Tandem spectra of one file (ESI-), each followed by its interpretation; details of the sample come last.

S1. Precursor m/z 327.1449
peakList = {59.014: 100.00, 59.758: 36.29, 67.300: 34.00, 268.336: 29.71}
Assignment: Tentative composition C16H23O7-. This scan alone may not settle the call. The spectrum may be mixed. Elutes at 1106 s. CE 30.
Peak formulas, by exact mass: 59.014: C2H3O2-

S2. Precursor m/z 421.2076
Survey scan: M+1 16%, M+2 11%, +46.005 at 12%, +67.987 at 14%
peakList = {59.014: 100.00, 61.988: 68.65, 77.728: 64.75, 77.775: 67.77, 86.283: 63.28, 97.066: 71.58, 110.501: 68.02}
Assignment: The ion is C19H33O10-. This ion alone may not settle the call. Much of the strong signal is not assigned to this ion. Elutes at 1107 s. CE 30.

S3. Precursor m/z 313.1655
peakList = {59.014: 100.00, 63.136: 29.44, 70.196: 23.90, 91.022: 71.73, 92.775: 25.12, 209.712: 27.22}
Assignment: Tentative composition C16H25O6-. This scan alone may not settle the call. Much of the strong signal is not assigned to this ion. The spectrum may be mixed. Elutes at 1105 s. CE 30.

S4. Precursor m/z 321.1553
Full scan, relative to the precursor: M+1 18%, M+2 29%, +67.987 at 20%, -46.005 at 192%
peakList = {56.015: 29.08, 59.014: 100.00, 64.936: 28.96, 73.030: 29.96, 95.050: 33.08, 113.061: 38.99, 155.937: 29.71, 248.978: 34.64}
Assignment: Tentative composition C14H25O8-. This scan alone may not settle the call. Elutes at 1107 s. CE 30.
Peak formulas, by exact mass: 113.061: C6H9O2- | 95.050: C6H7O- | 73.030: C3H5O2- | 59.014: C2H3O2-

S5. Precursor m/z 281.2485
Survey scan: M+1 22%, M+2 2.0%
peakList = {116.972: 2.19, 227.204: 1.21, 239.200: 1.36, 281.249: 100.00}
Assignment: Tentative composition C18H33O2-. This scan alone may not settle the call. Elutes at 1106 s. CE 30.

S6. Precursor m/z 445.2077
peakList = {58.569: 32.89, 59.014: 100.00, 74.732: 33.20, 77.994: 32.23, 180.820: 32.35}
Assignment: Tentative composition C21H33O10-. This scan alone may not settle the call. Much of the strong signal is not assigned to this ion. The spectrum may be mixed. Elutes at 1106 s. CE 30.

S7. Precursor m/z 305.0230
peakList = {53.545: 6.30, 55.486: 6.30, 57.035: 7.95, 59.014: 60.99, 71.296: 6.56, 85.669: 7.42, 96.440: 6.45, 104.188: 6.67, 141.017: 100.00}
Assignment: Probably not a sample metabolite as such: salt cluster ion, C8H12O8Na3-. The spectrum may be mixed. Elutes at 1106 s. CE 30.

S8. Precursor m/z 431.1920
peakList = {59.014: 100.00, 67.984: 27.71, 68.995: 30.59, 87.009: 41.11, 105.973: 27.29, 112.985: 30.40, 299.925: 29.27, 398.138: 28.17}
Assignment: Tentative composition C20H31O10-. This scan alone may not settle the call. Much of the strong signal is not assigned to this ion. The spectrum may be mixed. Elutes at 1108 s. CE 30.

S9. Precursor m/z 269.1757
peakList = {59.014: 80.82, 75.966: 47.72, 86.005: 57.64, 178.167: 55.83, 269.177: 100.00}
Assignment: Tentative composition C15H25O4-. The spectrum may be mixed. Elutes at 1105 s. CE 30.

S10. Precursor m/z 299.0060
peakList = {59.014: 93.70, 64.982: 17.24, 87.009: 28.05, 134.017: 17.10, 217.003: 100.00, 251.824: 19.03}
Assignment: No confident formula. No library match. The spectrum may be mixed. Elutes at 1108 s. CE 30.

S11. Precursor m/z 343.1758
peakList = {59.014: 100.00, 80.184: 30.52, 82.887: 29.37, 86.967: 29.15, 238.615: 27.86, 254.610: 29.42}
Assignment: Tentative composition C17H27O7-. Much of the strong signal is not assigned to this ion. The spectrum may be mixed. Elutes at 1106 s. CE 30.

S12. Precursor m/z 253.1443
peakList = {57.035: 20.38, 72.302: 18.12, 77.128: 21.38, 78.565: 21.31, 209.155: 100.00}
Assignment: [M-H]- of C14H22O4; a weak lead is C=C1C(=O)OC(CCCCCCCC)C1C(=O)O or something close to it. The spectrum may be mixed. Elutes at 1105 s. CE 30.
Peak formulas, by exact mass: 209.155: C13H21O2- (CO2 lost) | 57.035: C3H5O-
Structure candidates for C14H22O4 [M-H]-, most likely first: C=C1C(=O)OC(CCCCCCCC)C1C(=O)O (29%) | 2,11-dimethylidenedodecanedioic acid, C=C(CCCCCCCCC(=C)C(=O)O)C(=O)O (4%) | not listed (67%)

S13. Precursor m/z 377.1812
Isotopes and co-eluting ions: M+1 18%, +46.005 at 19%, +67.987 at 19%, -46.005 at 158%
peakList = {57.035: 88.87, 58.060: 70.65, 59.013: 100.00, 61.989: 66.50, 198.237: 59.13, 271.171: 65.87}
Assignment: Tentative composition C17H29O9-. Much of the strong signal is not assigned to this ion. Elutes at 1108 s. CE 30.

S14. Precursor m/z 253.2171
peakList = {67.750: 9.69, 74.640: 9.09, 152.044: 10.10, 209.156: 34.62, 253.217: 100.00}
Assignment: Ion C16H29O2-, likely [M-H]- of C16H30O2; structure open. This scan alone may not settle the call. The spectrum may be mixed. Elutes at 1107 s. CE 30.
Peak formulas, by exact mass: 253.217: precursor | 209.156: C13H21O2- (C3H8 lost)

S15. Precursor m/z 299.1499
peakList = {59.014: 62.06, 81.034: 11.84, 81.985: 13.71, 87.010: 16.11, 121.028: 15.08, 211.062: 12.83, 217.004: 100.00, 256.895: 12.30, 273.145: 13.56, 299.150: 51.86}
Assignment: The ion is C15H23O6-. This ion alone may not settle the call. The spectrum may be mixed. Elutes at 1109 s. CE 30.

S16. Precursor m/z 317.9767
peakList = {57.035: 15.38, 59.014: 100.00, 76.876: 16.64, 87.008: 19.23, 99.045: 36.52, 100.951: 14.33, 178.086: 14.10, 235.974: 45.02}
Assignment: No confident formula. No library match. The spectrum may be mixed. Elutes at 1108 s. CE 30.

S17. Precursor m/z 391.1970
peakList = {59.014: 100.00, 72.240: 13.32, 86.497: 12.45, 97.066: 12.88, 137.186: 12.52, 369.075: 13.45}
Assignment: Tentative composition C18H31O9-. The spectrum may be mixed. Elutes at 1106 s. CE 30.
Peak formulas, by exact mass: 97.066: C6H9O- | 59.014: C2H3O2-

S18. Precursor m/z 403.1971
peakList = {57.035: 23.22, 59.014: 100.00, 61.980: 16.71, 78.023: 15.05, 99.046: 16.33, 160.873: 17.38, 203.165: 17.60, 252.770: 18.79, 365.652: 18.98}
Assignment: The ion is C19H31O9-. This scan alone may not settle the call. The spectrum may be mixed. Elutes at 1108 s. CE 30.
Peak formulas, by exact mass: 203.165: C11H23O3- | 99.046: C5H7O2- | 59.014: C2H3O2- | 57.035: C3H5O-

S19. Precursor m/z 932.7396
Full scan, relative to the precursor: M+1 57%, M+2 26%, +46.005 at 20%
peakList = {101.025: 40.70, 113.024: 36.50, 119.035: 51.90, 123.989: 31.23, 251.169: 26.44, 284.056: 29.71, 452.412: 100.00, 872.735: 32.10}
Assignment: Tentatively the lipid HexCer 45:0;O4 (C51H101NO10, [M+HCOO]-). Elutes at 1108 s. CE 30.
Peak formulas, by exact mass: 452.412: C28H54NO3- | 123.989: CH2NO6- | 119.035: C4H7O4- | 113.024: C5H5O3- | 101.025: C4H5O3-

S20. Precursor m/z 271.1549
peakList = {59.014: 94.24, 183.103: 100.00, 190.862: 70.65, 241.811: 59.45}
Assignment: Tentative composition C14H23O5-. The spectrum may be mixed. Elutes at 1105 s. CE 30.
Peak formulas, by exact mass: 183.103: C10H15O3- (C4H8O2 lost) | 59.014: C2H3O2-

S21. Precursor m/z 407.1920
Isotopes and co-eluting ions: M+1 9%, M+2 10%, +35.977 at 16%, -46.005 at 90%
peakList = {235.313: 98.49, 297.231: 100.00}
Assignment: Tentative composition C18H31O10-. This scan alone may not settle the call. Much of the strong signal is not assigned to this ion. Elutes at 1108 s. CE 30.

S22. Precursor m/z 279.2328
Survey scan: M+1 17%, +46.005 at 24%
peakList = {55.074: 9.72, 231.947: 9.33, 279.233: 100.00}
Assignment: Tentative composition C18H31O2-. Possibly formed in the source. Elutes at 1106 s. CE 30.

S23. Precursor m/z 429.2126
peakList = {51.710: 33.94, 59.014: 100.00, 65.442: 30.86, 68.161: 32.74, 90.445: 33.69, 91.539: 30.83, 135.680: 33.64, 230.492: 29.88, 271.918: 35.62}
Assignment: Tentative composition C21H33O9-. This ion alone may not settle the call. Much of the strong signal is not assigned to this ion. The spectrum may be mixed. Elutes at 1108 s. CE 30.

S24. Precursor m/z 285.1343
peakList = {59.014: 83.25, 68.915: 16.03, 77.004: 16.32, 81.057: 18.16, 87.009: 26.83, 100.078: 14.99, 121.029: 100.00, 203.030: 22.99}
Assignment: Tentative composition C14H21O6-. The spectrum may be mixed. Elutes at 1108 s. CE 30.
Peak formulas, by exact mass: 121.029: C7H5O2- | 87.009: C3H3O3- | 59.014: C2H3O2-

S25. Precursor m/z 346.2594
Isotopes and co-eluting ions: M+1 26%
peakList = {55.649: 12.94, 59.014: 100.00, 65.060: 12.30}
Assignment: The ion is C18H36NO5-. This scan alone may not settle the call. Elutes at 1107 s. CE 30.
Peak formulas, by exact mass: 59.014: C2H3O2-

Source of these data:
Sample origin: Caenorhabditis elegans
Acquired on: Thermo Orbitrap ID-X Tribrid
Run details: material: whole worms (day 1 adults); method: negative mode lipidomics, C18; time: day 1 adult; genotype: osm-8(dr170) mutant; medium: NGM plates with OP50, 51 mM NaCl; sample source: C.Elegans tissue
Project: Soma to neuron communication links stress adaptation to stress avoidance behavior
